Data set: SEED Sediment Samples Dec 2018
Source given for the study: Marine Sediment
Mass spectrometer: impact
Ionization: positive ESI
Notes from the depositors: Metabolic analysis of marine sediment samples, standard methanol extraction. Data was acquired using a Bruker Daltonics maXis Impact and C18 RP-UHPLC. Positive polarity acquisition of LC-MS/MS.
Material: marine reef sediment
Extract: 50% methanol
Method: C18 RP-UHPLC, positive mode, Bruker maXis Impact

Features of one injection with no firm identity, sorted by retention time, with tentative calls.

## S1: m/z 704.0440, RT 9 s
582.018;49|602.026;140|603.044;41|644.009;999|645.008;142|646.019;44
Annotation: No annotation.

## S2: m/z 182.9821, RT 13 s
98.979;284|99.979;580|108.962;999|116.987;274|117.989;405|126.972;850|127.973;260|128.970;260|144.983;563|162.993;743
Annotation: Reads as inorganic or metal-containing ion.

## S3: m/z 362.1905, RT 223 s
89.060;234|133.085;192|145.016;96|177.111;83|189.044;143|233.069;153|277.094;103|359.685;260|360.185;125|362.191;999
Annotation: Low-mass fragments fit 133.085 C6H13O3+, 89.060 C4H9O2+. Often a marker: 133.085 (polyethylene glycol unit), 89.060 (polyethylene glycol unit); isomers are possible.

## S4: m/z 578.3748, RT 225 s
89.060;610 = C4H9O2+|90.061;62|103.075;870 = C5H11O2+|131.070;73 = C6H11O3+|133.085;999 = C6H13O3+|147.101;511 = C7H15O3+|177.111;364 = C8H17O4+|178.114;65|561.345;145 = C25H53O13+|578.374;143 = C25H56NO13+ precursor
Annotation: Likely COCCOCCOCCOCCOCCOCCOCCOCCOCCOCCOCCOCCO (C25H52O13, [M+NH4]+).
Structure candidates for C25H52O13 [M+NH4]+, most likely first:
COCCOCCOCCOCCOCCOCCOCCOCCOCCOCCOCCOCCO 0.70
none of these 0.30

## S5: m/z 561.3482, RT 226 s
59.053;47|87.043;99 = C4H7O2+|89.059;596 = C4H9O2+|90.064;91|103.075;999 = C5H11O2+|104.079;50|133.085;844 = C6H13O3+|134.087;65|147.099;149|177.110;316
Annotation: [M+H]+ of C25H52O13; best candidate, uncertain: COCCOCCOCCOCCOCCOCCOCCOCCOCCOCCOCCOCCO.
Structure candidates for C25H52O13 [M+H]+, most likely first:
COCCOCCOCCOCCOCCOCCOCCOCCOCCOCCOCCOCCO 0.63
none of these 0.37

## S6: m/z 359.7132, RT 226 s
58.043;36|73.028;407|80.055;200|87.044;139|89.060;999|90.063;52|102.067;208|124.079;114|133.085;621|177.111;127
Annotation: Low-mass fragments fit 133.085 C6H13O3+, 89.060 C4H9O2+, 87.044 C4H7O2+, 73.028 C3H5O2+. Often a marker: 133.085 (polyethylene glycol unit), 89.060 (polyethylene glycol unit); isomers are possible.

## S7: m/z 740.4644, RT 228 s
87.044;79 = C4H7O2+|89.059;580 = C4H9O2+|131.069;74 = C6H11O3+|133.085;999 = C6H13O3+|175.096;85 = C8H15O4+|177.111;501 = C8H17O4+|221.137;93 = C10H21O5+|723.438;227|724.441;77|740.463;202 = C32H70NO17+ precursor
Annotation: [M+NH4]+ of C32H66O17; best candidate, uncertain: HO-PEG16-OH, OCCOCCOCCOCCOCCOCCOCCOCCOCCOCCOCCOCCOCCOCCOCCOCCO.
Structure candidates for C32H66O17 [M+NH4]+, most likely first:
HO-PEG16-OH, OCCOCCOCCOCCOCCOCCOCCOCCOCCOCCOCCOCCOCCOCCOCCOCCO 0.69
none of these 0.31

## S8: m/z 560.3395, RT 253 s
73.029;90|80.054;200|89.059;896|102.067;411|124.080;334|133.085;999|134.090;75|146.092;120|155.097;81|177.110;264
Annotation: Low-mass fragments fit 146.092 C5H12N3O2+, 89.059 C4H9O2+. Often a marker: 89.059 (polyethylene glycol unit); isomers are possible.

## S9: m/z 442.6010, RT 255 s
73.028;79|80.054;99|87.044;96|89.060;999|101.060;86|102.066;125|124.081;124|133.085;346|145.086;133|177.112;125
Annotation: Low-mass fragments fit 133.085 C6H13O3+, 102.066 C3H8N3O+, 101.060 C5H9O2+, 89.060 C4H9O2+, 73.028 C3H5O2+. Often a marker: 133.085 (polyethylene glycol unit), 89.060 (polyethylene glycol unit); isomers are possible.

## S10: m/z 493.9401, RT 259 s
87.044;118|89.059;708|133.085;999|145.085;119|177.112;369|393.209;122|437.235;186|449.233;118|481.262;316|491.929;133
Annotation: Low-mass fragments fit 145.085 C7H13O3+, 133.085 C6H13O3+, 89.059 C4H9O2+, 87.044 C4H7O2+. Often a marker: 133.085 (polyethylene glycol unit), 89.059 (polyethylene glycol unit); isomers are possible.

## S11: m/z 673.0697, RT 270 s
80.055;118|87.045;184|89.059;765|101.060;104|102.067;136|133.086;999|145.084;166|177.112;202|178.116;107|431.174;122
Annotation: Low-mass fragments fit 133.086 C6H13O3+, 89.059 C4H9O2+. Often a marker: 133.086 (polyethylene glycol unit), 89.059 (polyethylene glycol unit); isomers are possible.

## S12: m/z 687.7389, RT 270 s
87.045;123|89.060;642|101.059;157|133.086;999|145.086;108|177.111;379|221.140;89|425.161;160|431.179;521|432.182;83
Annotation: Low-mass fragments fit 133.086 C6H13O3+, 101.059 C5H9O2+, 89.060 C4H9O2+. Often a marker: 133.086 (polyethylene glycol unit), 89.060 (polyethylene glycol unit); isomers are possible.

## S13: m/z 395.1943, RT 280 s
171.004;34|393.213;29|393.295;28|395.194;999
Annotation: Ion formula probably C21H28N2NaO4+.

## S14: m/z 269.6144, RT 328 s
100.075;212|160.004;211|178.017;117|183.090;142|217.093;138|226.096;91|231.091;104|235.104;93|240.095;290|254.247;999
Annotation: No confident match or formula.

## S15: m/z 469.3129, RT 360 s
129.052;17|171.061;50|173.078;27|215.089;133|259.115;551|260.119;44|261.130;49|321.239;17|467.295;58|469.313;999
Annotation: Formula candidates: C24H46NaO7+, score 0.16.
